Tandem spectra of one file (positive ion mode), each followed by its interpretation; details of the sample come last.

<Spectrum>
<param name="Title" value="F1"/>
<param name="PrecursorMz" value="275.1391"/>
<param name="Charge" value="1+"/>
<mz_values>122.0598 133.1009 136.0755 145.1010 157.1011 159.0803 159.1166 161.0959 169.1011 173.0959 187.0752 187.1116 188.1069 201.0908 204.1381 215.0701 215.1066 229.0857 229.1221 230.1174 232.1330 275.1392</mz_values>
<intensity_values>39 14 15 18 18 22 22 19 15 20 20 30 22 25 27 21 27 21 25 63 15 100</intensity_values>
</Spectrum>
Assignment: Ion formula probably C15H19N2O3+. RT 4.0 min.

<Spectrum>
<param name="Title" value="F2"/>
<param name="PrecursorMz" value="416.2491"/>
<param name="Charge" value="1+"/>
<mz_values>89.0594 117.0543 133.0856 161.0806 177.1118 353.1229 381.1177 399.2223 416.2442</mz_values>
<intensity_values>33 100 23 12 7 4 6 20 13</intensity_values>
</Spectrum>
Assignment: [M+NH4]+ of C17H34O10; a weak lead is COC(=O)COCCOCCOCCOCCOCCOCCOCCO or something close to it. Class: Carboxylic acids and derivatives. RT 4.0 min.
Candidates for C17H34O10 [M+NH4]+, with the chance of each: COC(=O)COCCOCCOCCOCCOCCOCCOCCO (0.38); other (0.62)

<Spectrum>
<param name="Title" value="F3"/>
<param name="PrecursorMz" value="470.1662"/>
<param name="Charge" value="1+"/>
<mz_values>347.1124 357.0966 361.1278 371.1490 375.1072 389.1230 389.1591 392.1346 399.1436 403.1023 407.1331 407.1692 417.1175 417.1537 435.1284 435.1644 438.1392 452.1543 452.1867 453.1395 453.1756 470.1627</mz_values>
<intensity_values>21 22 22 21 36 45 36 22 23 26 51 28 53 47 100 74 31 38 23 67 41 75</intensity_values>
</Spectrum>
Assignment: Fragments: 453.1395 C21H25O11+, 452.1543 C21H26NO10+, 435.1284 C21H23O10+, 417.1175 C21H21O9+, 407.1331 C20H23O9+, 389.1230 C20H21O8+. Ion formula probably C21H28NO11+. RT 4.1 min.

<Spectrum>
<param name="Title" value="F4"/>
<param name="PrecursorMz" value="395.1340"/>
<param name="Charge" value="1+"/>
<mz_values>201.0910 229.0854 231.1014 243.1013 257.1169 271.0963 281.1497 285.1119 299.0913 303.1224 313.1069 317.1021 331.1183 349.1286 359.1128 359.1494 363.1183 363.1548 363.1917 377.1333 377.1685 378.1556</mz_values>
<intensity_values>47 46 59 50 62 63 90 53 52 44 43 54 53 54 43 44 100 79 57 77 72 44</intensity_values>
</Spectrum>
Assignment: Ion formula probably C19H23O9+. May be an in-source fragment. RT 4.1 min.

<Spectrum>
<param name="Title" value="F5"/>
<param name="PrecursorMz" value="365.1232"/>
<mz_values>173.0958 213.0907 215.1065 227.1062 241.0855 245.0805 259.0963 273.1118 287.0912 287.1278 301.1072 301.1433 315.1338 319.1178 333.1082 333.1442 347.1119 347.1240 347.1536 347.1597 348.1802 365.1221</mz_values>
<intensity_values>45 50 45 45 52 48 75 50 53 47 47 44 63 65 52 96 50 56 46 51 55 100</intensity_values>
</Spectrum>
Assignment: C18H21O8+; most likely C18H20O8 as [M+H]+. No structure assigned. RT 4.2 min.

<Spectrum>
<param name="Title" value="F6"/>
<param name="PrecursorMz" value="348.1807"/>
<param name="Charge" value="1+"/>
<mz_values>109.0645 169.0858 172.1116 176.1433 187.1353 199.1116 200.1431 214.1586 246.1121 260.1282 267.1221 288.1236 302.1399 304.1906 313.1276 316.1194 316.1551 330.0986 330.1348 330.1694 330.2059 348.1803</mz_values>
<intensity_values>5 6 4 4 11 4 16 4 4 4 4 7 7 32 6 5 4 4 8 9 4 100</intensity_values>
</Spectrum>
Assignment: C19H26NO5+; most likely C19H25NO5 as [M+H]+. No structure assigned. RT 4.2 min.

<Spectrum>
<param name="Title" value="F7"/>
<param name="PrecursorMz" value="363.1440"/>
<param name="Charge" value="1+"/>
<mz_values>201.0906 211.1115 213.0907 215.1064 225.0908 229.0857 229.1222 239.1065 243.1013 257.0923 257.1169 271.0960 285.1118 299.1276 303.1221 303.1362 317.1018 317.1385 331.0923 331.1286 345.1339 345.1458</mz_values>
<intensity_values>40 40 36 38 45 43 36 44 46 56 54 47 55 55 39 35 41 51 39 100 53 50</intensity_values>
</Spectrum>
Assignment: Main product ions: 317.1385 C18H21O5+, 299.1276 C18H19O4+, 285.1118 C17H17O4+, 271.0960 C16H15O4+, 257.1169 C16H17O3+, 243.1013 C15H15O3+. C19H23O7+; most likely C19H22O7 as [M+H]+. No structure assigned. RT 4.2 min.

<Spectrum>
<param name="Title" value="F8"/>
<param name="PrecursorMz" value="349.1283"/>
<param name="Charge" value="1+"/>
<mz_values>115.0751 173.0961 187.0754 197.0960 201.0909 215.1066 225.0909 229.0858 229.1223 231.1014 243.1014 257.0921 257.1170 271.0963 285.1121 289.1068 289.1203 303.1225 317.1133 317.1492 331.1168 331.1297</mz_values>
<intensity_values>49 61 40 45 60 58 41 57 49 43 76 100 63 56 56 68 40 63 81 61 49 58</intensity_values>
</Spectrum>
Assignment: Main product ions: 289.1068 C16H17O5+, 243.1014 C15H15O3+. Ion formula probably C18H21O7+. RT 4.3 min.

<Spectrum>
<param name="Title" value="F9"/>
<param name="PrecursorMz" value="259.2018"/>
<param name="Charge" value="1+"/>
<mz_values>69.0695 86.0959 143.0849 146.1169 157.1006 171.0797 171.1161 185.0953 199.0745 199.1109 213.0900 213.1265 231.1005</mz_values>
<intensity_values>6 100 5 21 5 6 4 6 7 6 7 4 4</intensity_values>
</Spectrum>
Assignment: Peaks explained: 146.1169 C7H16NO2+, 86.0959 C5H12N+. [M+H]+ of C13H26N2O3; a weak lead is Leu-leu-ome, COC(=O)C(CC(C)C)NC(=O)C(N)CC(C)C or something close to it. Class: Carboxylic acids and derivatives. RT 4.3 min.

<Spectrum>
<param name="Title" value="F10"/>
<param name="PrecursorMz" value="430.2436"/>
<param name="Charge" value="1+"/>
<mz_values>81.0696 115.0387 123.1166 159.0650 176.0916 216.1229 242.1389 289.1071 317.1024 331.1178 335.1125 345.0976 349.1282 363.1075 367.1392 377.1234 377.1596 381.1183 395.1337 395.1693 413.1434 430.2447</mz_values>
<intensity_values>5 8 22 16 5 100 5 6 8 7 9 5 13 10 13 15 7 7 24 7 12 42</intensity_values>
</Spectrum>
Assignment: [M+H]+ of C21H35NO8; a weak lead is COC(=O)CCC(=O)OCCN1C(C)(C)CC(OC(=O)CCC(=O)OC)CC1(C)C or something close to it. Class: Carboxylic acids and derivatives. RT 4.3 min.
Candidates for C21H35NO8 [M+H]+, with the chance of each: COC(=O)CCC(=O)OCCN1C(C)(C)CC(OC(=O)CCC(=O)OC)CC1(C)C (0.27); CC1(C)CC(OC(=O)CCCC(=O)O)CC(C)(C)N1CCOC(=O)CCCC(=O)O (in silico) (0.03); other (0.70)

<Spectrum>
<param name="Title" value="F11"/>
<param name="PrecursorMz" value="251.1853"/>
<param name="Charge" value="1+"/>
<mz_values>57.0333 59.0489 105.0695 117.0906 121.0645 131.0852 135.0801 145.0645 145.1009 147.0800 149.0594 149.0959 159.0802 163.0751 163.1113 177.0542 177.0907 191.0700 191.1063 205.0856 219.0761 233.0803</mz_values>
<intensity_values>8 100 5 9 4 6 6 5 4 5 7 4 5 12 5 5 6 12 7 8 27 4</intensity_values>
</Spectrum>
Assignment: [M+H]+ of C12H26O5; a weak lead is Tetrapropylene glycol, CC(O)COC(C)COC(C)COC(C)CO or something close to it. Class: Organooxygen compounds. RT 4.3 min.
Candidates for C12H26O5 [M+H]+, with the chance of each: Tetrapropylene glycol, CC(O)COC(C)COC(C)COC(C)CO (0.16); other (0.84)

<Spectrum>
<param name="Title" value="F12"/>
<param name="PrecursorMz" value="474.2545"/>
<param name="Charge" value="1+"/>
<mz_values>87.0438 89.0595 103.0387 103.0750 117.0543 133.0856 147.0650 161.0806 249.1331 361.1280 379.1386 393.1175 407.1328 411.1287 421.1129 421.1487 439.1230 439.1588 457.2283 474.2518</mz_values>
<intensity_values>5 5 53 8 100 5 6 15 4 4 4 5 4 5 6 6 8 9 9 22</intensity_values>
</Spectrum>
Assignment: Peaks explained: 457.2283 C19H37O12+, 161.0806 C7H13O4+, 117.0543 C5H9O3+, 103.0387 C4H7O3+. Tentatively COC(=O)COCCOCCOCCOCCOCCOCCOCCOCC(=O)O (C19H36O12, [M+NH4]+). Class: Carboxylic acids and derivatives. RT 4.4 min.
Candidates for C19H36O12 [M+NH4]+, with the chance of each: COC(=O)COCCOCCOCCOCCOCCOCCOCCOCC(=O)O (0.53); other (0.47)

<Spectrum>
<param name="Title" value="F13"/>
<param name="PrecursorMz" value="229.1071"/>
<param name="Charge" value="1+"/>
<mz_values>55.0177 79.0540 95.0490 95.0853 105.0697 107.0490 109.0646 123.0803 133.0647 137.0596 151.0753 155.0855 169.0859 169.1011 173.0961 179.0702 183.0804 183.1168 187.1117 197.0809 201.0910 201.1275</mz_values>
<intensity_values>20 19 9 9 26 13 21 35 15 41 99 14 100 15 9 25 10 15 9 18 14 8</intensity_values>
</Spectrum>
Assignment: C11H17O5+; most likely C11H16O5 as [M+H]+. No structure assigned. RT 4.4 min.

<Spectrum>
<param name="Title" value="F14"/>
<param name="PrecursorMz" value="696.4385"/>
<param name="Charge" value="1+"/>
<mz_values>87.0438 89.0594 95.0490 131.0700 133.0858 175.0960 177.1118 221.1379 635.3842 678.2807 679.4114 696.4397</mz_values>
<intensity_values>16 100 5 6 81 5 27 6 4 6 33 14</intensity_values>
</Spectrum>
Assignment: Tentatively HO-PEG15-OH, OCCOCCOCCOCCOCCOCCOCCOCCOCCOCCOCCOCCOCCOCCOCCO (C30H62O16, [M+NH4]+). Class: Organooxygen compounds. RT 4.4 min.
Candidates for C30H62O16 [M+NH4]+, with the chance of each: HO-PEG15-OH, OCCOCCOCCOCCOCCOCCOCCOCCOCCOCCOCCOCCOCCOCCOCCO (0.60); other (0.40)

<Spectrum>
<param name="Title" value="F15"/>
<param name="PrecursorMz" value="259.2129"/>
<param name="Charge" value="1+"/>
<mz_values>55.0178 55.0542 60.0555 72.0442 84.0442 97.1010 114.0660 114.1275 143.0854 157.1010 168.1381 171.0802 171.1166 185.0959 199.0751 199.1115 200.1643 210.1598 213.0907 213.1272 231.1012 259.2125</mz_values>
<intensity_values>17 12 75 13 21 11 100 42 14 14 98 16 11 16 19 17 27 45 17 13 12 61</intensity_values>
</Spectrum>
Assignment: C12H27N4O2+; most likely C12H26N4O2 as [M+H]+. No structure assigned. Class: Carboxylic acids and derivatives. RT 4.5 min.

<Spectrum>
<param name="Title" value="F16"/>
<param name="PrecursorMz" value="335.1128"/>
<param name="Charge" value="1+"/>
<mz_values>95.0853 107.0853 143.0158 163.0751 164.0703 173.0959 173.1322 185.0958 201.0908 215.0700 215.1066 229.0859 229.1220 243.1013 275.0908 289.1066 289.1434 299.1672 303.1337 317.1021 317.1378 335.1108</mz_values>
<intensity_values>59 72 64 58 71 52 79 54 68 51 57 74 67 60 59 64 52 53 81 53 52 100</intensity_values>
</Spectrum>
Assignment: Assigned ions: 289.1066 C16H17O5+, 229.1220 C15H17O2+, 229.0859 C14H13O3+, 201.0908 C13H13O2+, 173.1322 C13H17+, 107.0853 C8H11+. Ion formula probably C17H19O7+. RT 4.5 min.
Candidates for C17H18O7 [M+H]+, with the chance of each: CC(=O)OC1c2occ(C)c2C2OC(=O)C3(CCC4OC41C)OC23 (0.10); other (0.90)

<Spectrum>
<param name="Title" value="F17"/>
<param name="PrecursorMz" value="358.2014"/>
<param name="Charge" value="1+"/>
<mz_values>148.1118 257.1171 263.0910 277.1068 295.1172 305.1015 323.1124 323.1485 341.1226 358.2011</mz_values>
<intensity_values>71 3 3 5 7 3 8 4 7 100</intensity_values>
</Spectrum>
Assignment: Ion formula probably C21H28NO4+. This ion alone may not settle the call. RT 4.5 min.

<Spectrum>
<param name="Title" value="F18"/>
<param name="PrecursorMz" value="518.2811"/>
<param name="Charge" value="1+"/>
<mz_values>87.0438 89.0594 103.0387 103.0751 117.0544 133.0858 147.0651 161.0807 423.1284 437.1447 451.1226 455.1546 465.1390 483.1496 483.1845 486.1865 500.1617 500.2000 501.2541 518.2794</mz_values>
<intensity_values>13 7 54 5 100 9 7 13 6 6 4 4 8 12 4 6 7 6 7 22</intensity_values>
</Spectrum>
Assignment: [M+NH4]+ of C21H40O13; a weak lead is COC(=O)COCCOCCOCCOCCOCCOCCOCCOCCOCC(=O)O or something close to it. Class: Carboxylic acids and derivatives. RT 4.6 min.
Candidates for C21H40O13 [M+NH4]+, with the chance of each: COC(=O)COCCOCCOCCOCCOCCOCCOCCOCCOCC(=O)O (0.35); other (0.65)

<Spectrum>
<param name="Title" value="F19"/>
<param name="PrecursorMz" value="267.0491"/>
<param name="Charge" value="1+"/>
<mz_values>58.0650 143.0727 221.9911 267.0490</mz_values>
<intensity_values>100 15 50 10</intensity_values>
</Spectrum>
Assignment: Fragments: 221.9911 C10H9BrN+, 58.0650 C3H8N+. [M+H]+ of C12H15BrN2; a weak lead is 5-Bromo-DMT, CN(C)CCc1c[nH]c2ccc(Br)cc12 or something close to it. Class: Indoles and derivatives. RT 4.6 min.
Candidates for C12H15BrN2 [M+H]+, with the chance of each: 5-Bromo-DMT, CN(C)CCc1c[nH]c2ccc(Br)cc12 (0.35); 2-(6-bromo-1H-indol-3-yl)-N,N-dimethylethanamine, CN(C)CCc1c[nH]c2cc(Br)ccc12 (0.05); other (0.60)

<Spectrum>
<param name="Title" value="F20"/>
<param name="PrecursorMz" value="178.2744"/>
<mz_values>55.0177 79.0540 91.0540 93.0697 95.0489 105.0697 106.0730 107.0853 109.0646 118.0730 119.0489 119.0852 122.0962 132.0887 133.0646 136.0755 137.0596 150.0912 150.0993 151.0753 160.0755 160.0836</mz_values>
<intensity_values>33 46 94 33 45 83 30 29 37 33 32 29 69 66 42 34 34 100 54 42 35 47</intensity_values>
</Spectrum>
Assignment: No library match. No formula scored well. RT 4.6 min.

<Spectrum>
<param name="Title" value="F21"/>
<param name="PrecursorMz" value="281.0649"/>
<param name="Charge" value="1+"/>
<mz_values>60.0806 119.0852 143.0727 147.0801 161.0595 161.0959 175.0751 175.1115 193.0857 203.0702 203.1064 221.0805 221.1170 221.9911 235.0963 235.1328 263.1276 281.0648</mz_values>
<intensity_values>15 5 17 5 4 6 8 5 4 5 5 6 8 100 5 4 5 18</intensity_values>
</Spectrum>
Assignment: C13H18BrN2+; most likely C13H18BrN2 as [M]+. No structure assigned. RT 4.7 min.
Candidates for C13H18BrN2 [M]+, with the chance of each: 2-(5-bromo-1H-indol-3-yl)ethyl-trimethylazanium, C[N+](C)(C)CCc1c[nH]c2ccc(Br)cc12 (0.16); C[N+](C)(C)CCc1c[nH]c2cc(Br)ccc12 (in silico) (0.05); other (0.79)

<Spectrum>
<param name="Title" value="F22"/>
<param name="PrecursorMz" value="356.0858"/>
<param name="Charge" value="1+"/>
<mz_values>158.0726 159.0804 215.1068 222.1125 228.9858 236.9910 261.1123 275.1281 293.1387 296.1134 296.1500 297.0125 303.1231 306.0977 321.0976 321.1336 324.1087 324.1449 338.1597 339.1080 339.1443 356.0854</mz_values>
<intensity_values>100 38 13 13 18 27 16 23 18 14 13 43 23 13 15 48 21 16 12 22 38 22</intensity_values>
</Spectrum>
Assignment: Likely calcium adduct ion: CaC10H22NO10+. RT 4.7 min.

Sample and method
MS platform: Orbitrap Fusion Lumos
Study design: Interlaboratory comparison of LC-MS analysis of marine dissolved organic matter and algal (Synechococcus) extracts. Samples are algal extract (A), marine DOM matrix (M) and mixtures of the two at different ratios, run in replicates alongside blanks and a QC mix.
Method: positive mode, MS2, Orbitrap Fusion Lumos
Material: marine dissolved organic matter
Data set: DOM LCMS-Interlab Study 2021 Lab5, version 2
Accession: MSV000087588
